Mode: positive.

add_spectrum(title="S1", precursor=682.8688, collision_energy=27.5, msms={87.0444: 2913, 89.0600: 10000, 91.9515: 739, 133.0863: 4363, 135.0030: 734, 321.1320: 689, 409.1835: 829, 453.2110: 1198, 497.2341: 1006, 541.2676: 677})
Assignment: By mass alone: 89.0600 C4H9O2+, 87.0444 C4H7O2+. Possible markers: 89.0600 (polyethylene glycol unit). No formula scored well. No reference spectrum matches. Elutes at 77 s.

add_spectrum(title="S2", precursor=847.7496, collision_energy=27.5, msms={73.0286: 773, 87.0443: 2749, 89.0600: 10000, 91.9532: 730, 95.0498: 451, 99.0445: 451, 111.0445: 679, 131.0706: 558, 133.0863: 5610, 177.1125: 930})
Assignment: By mass alone: 89.0600 C4H9O2+, 87.0443 C4H7O2+, 73.0286 C3H5O2+. Possible markers: 89.0600 (polyethylene glycol unit). No formula scored well. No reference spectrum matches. The spectrum may be mixed. Elutes at 71 s.

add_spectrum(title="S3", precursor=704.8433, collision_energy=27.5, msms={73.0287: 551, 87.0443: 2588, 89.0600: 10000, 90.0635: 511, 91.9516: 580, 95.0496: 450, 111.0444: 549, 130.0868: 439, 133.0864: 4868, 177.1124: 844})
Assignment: By mass alone: 89.0600 C4H9O2+, 87.0443 C4H7O2+, 73.0287 C3H5O2+. Possible markers: 89.0600 (polyethylene glycol unit). No formula scored well. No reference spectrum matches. Elutes at 71 s.

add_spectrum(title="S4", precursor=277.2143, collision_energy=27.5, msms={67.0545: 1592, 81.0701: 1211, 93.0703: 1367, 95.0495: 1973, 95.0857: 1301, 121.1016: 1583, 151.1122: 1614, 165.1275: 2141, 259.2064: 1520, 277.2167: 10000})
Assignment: Losses from the precursor: H2O to 259.2064. Peaks explained: 165.1275 C11H17O+, 151.1122 C10H15O+, 95.0495 C6H7O+. Tentative composition C18H29O2+. Elutes at 106 s.

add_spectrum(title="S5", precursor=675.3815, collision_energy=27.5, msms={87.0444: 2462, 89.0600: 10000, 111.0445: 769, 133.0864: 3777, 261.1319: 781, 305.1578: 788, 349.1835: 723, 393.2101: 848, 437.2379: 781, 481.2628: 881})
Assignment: By mass alone: 89.0600 C4H9O2+, 87.0444 C4H7O2+. Possible markers: 89.0600 (polyethylene glycol unit). Ranked ion formulas (unconfirmed): C30H59O16+, score 0.47. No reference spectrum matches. The spectrum may be mixed. Elutes at 77 s.

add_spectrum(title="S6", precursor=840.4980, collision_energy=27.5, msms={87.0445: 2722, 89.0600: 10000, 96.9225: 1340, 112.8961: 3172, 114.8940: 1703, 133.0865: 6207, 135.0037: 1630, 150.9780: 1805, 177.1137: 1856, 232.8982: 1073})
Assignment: By mass alone: 89.0600 C4H9O2+, 87.0445 C4H7O2+. Possible markers: 89.0600 (polyethylene glycol unit). No formula scored well. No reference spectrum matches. Elutes at 76 s.

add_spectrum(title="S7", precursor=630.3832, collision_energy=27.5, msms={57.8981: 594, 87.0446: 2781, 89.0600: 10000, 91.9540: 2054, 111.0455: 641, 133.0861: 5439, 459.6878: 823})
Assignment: Tentative composition C28H52N7O9+. This spectrum alone may not be enough to confirm it. Elutes at 88 s.

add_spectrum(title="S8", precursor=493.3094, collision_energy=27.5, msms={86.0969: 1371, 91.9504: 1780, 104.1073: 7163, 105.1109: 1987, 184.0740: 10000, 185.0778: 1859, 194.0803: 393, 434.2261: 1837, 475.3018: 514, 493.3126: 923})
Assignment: A weak lead: LPC 16:2, C24H46NO7P, [M+H]+. The selected precursor is its M+1 isotope peak. Elutes at 135 s.

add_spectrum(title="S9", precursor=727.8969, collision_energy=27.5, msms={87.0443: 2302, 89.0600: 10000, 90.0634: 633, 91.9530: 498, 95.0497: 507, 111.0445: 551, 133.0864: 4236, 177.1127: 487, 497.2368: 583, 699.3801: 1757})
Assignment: By mass alone: 89.0600 C4H9O2+, 87.0443 C4H7O2+. Possible markers: 89.0600 (polyethylene glycol unit). No formula scored well. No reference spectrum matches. Elutes at 77 s.

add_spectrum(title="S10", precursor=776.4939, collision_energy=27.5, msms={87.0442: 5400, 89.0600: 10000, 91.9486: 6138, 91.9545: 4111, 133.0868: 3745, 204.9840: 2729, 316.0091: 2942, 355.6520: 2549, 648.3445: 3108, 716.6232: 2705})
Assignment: By mass alone: 89.0600 C4H9O2+, 87.0442 C4H7O2+. Possible markers: 89.0600 (polyethylene glycol unit). No formula scored well. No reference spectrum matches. Elutes at 101 s.

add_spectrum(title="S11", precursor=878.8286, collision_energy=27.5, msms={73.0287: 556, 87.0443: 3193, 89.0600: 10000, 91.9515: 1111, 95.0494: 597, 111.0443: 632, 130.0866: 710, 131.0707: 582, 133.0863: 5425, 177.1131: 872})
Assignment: By mass alone: 89.0600 C4H9O2+, 87.0443 C4H7O2+, 73.0287 C3H5O2+. Possible markers: 89.0600 (polyethylene glycol unit). No formula scored well. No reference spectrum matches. Elutes at 71 s.

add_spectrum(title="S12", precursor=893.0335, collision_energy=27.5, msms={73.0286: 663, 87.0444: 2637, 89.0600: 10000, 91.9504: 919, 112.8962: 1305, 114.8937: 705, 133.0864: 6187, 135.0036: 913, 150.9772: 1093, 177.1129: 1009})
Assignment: By mass alone: 89.0600 C4H9O2+, 87.0444 C4H7O2+, 73.0286 C3H5O2+. Possible markers: 89.0600 (polyethylene glycol unit). No formula scored well. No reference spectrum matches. Elutes at 77 s.

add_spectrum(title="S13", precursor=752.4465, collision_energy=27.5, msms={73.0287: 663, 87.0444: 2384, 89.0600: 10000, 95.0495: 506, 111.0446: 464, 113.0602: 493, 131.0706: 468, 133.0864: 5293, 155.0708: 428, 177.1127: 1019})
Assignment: By mass alone: 89.0600 C4H9O2+, 87.0444 C4H7O2+, 73.0287 C3H5O2+. Possible markers: 89.0600 (polyethylene glycol unit). Ranked ion formulas (unconfirmed): C40H67NO10P+, score 0.20. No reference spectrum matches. The spectrum may be mixed. Elutes at 82 s.

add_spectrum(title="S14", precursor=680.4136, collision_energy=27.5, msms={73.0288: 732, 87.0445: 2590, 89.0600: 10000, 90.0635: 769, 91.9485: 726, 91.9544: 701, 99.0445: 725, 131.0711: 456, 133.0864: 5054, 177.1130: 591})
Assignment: By mass alone: 89.0600 C4H9O2+, 87.0445 C4H7O2+, 73.0288 C3H5O2+. Possible markers: 89.0600 (polyethylene glycol unit). Ranked ion formulas (unconfirmed): C33H63NO11P+, score 0.12. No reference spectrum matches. Elutes at 73 s.

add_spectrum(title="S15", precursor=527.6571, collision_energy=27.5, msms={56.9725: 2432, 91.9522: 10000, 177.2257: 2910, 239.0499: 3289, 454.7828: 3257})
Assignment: Likely inorganic or metal-containing ion. Elutes at 98 s.

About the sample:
Organism or sample type: Mus musculus
MS platform: Thermo Q Exactive Orbitrap
Medium: linoleic acid-enriched diet
Material: blood plasma
Treatment: dimethyl fumarate
Sample metadata: chromatography: Reversed phase; Thermo Acclaim C30 (150 x 2.1mm,3um); diet: LA; sample source: Plasma
Project: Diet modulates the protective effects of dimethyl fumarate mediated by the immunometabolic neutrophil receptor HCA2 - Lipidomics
